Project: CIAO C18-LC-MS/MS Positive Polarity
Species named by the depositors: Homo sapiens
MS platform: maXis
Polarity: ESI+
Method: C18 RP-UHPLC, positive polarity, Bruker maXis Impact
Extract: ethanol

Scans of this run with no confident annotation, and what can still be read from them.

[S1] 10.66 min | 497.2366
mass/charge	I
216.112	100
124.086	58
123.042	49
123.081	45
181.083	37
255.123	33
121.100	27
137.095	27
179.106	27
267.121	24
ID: Low-mass fragments fit 124.086 C6H10N3+, 121.100 C9H13+.

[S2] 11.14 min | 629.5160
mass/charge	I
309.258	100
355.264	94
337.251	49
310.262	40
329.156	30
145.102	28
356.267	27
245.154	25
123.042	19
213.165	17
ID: Unknown.

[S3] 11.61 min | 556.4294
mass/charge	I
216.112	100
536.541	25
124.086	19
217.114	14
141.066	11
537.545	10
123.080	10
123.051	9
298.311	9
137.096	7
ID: Low-mass fragments fit 137.096 C9H13O+, 124.086 C6H10N3+.

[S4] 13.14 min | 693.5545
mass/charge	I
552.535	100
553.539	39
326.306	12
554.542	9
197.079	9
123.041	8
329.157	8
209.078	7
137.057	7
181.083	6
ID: Ion C37H78N2O7P+, likely [M+H]+ of C37H77N2O7P; structure open. Class: Organic phosphoric acids and derivatives.
Assigned peaks: 326.306: C20H40NO2+; 552.535: C35H70NO3+
